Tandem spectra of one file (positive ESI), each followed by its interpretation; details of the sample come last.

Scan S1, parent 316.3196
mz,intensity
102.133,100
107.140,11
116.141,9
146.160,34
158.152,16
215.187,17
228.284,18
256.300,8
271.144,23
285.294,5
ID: Ion formula probably C19H42NO2+. This scan alone may not settle the call. Some main peaks are unassigned, so the spectrum may be mixed. Eluted at 11.3 min.

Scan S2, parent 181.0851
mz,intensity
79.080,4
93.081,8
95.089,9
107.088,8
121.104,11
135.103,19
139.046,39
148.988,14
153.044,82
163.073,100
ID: Ion formula probably C10H13O3+. This scan alone may not settle the call. Some main peaks are unassigned, so the spectrum may be mixed. Eluted at 11.3 min.

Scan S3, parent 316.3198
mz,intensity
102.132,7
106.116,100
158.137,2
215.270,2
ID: Ion formula probably C19H42NO2+. This scan alone may not settle the call. Some main peaks are unassigned, so the spectrum may be mixed. Eluted at 11.4 min.

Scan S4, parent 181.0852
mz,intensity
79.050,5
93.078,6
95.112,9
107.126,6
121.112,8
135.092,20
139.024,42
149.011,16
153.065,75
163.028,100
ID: Ion formula probably C10H13O3+. This scan alone may not settle the call. Some main peaks are unassigned, so the spectrum may be mixed. Eluted at 11.4 min.

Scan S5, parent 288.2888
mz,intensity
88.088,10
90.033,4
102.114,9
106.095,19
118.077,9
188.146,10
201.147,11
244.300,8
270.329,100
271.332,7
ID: Ion formula probably C17H38NO2+. This scan alone may not settle the call. Some main peaks are unassigned, so the spectrum may be mixed. Eluted at 11.4 min.

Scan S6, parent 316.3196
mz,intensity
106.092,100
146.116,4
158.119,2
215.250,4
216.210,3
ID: Ion formula probably C19H42NO2+. This scan alone may not settle the call. Some main peaks are unassigned, so the spectrum may be mixed. Eluted at 11.4 min.

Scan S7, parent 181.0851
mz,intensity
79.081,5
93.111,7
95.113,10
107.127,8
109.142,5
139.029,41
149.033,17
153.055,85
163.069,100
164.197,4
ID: Ion formula probably C10H13O3+. This scan alone may not settle the call. Some main peaks are unassigned, so the spectrum may be mixed. Eluted at 11.4 min.

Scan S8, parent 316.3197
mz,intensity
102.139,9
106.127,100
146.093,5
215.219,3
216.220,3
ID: Ion formula probably C19H42NO2+. This scan alone may not settle the call. Some main peaks are unassigned, so the spectrum may be mixed. Eluted at 11.4 min.

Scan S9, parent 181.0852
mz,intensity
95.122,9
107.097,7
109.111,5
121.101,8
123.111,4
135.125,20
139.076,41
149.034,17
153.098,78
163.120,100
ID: Ion formula probably C10H13O3+. This scan alone may not settle the call. Some main peaks are unassigned, so the spectrum may be mixed. Eluted at 11.4 min.

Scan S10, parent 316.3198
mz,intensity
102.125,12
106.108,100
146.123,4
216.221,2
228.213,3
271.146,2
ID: Ion formula probably C19H42NO2+. This scan alone may not settle the call. Some main peaks are unassigned, so the spectrum may be mixed. Eluted at 11.4 min.

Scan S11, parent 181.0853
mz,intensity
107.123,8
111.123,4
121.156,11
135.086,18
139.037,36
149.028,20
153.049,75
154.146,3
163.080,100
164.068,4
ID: Ion formula probably C10H13O3+. This scan alone may not settle the call. Some main peaks are unassigned, so the spectrum may be mixed. Eluted at 11.4 min.

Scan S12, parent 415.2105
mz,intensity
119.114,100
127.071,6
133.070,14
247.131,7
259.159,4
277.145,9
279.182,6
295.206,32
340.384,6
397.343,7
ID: Ion formula probably C24H31O6+. This scan alone may not settle the call. Some main peaks are unassigned, so the spectrum may be mixed. Eluted at 11.4 min.

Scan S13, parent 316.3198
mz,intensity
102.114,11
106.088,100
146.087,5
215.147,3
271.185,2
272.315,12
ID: Ion formula probably C19H42NO2+. This scan alone may not settle the call. Some main peaks are unassigned, so the spectrum may be mixed. Eluted at 11.4 min.

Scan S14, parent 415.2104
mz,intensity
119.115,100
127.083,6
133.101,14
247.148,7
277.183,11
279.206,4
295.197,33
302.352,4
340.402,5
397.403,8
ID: Ion formula probably C24H31O6+. This scan alone may not settle the call. Some main peaks are unassigned, so the spectrum may be mixed. Eluted at 11.4 min.

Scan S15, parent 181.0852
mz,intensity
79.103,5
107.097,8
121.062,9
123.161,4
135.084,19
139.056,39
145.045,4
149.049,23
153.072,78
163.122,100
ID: Ion formula probably C10H13O3+. This scan alone may not settle the call. Some main peaks are unassigned, so the spectrum may be mixed. Eluted at 11.4 min.

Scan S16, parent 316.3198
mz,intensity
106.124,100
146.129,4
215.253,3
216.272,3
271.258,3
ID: Ion formula probably C19H42NO2+. This scan alone may not settle the call. Some main peaks are unassigned, so the spectrum may be mixed. Eluted at 11.4 min.

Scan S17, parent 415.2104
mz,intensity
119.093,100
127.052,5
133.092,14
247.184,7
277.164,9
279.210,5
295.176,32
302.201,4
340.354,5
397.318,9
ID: Ion formula probably C22H32NaO6+. This scan alone may not settle the call. Eluted at 11.4 min.

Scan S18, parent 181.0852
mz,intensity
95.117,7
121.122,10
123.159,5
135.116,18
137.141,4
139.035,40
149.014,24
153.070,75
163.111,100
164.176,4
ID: Ion formula probably C10H13O3+. This scan alone may not settle the call. Some main peaks are unassigned, so the spectrum may be mixed. Eluted at 11.4 min.

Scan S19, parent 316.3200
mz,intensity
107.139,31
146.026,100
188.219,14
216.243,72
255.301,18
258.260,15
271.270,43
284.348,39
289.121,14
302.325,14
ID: Ion formula probably C19H42NO2+. This scan alone may not settle the call. Some main peaks are unassigned, so the spectrum may be mixed. Eluted at 11.4 min.

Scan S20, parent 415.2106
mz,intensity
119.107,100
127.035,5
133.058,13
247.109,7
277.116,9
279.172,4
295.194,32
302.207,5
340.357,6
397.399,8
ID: Ion formula probably C22H32NaO6+. This scan alone may not settle the call. (p = 0.78). Eluted at 11.4 min.
Peak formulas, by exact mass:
  119.107 C6H15O2+
  127.035 C4H8NaO3+

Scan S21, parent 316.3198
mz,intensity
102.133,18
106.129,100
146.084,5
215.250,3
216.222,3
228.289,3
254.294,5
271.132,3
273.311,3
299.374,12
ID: Ion formula probably C19H42NO2+. This scan alone may not settle the call. Some main peaks are unassigned, so the spectrum may be mixed. Eluted at 11.5 min.

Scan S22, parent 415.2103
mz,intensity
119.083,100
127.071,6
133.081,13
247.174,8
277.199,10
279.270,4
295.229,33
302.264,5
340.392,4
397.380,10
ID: Ion formula probably C24H31O6+. This scan alone may not settle the call. Some main peaks are unassigned, so the spectrum may be mixed. Eluted at 11.5 min.

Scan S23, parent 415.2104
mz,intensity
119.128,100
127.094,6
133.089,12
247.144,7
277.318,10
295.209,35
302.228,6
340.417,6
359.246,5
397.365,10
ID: Ion formula probably C24H31O6+. This scan alone may not settle the call. Some main peaks are unassigned, so the spectrum may be mixed. Eluted at 11.5 min.

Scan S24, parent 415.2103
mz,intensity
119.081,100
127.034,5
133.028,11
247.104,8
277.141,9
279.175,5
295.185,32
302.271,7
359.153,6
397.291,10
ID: Ion formula probably C24H31O6+. This scan alone may not settle the call. Some main peaks are unassigned, so the spectrum may be mixed. Eluted at 11.5 min.

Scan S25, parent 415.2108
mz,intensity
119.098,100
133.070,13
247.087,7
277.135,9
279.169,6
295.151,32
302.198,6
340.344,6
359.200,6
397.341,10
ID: Ion formula probably C24H31O6+. This scan alone may not settle the call. Some main peaks are unassigned, so the spectrum may be mixed. Eluted at 11.5 min.

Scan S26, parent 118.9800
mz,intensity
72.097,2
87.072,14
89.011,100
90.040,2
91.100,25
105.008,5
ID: Likely inorganic or metal-containing ion. This scan alone may not settle the call. (p = 0.78). Eluted at 11.5 min.

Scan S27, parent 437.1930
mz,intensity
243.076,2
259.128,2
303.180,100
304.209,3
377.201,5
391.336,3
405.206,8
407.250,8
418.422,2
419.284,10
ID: Ion formula probably C24H30NaO6+. This ion alone may not settle the call. Eluted at 11.5 min.

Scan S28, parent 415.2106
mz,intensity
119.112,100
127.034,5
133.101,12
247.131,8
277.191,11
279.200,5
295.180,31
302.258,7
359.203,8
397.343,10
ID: Ion formula probably C24H31O6+. This scan alone may not settle the call. Some main peaks are unassigned, so the spectrum may be mixed. Eluted at 11.5 min.

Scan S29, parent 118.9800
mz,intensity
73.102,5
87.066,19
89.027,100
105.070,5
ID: Likely inorganic or metal-containing ion. This scan alone may not settle the call. (p = 0.78). Eluted at 11.5 min.

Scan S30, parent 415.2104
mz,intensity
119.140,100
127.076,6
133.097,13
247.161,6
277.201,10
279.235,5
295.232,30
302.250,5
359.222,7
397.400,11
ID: Ion formula probably C24H31O6+. This scan alone may not settle the call. Some main peaks are unassigned, so the spectrum may be mixed. Eluted at 11.5 min.

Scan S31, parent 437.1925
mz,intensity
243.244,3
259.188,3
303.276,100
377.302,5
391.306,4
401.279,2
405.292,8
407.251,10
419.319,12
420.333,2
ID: Ion formula probably C24H30NaO6+. This ion alone may not settle the call. Some main peaks are unassigned, so the spectrum may be mixed. Eluted at 11.5 min.

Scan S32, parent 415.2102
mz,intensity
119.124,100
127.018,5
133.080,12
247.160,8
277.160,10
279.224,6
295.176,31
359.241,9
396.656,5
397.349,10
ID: Ion formula probably C24H31O6+. This scan alone may not settle the call. Some main peaks are unassigned, so the spectrum may be mixed. Eluted at 11.6 min.

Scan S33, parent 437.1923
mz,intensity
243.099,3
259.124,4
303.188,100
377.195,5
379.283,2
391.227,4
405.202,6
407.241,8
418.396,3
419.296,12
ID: Ion formula probably C24H30NaO6+. This ion alone may not settle the call. Some main peaks are unassigned, so the spectrum may be mixed. Eluted at 11.6 min.

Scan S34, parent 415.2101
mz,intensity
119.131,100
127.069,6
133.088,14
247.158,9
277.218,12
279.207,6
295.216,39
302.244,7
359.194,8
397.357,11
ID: Ion formula probably C24H31O6+. This scan alone may not settle the call. Some main peaks are unassigned, so the spectrum may be mixed. Eluted at 11.6 min.

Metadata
Instrument: LTQ Orbitrap Velos (Thermo Scientific)
Run details: run type: pooled QC
Study: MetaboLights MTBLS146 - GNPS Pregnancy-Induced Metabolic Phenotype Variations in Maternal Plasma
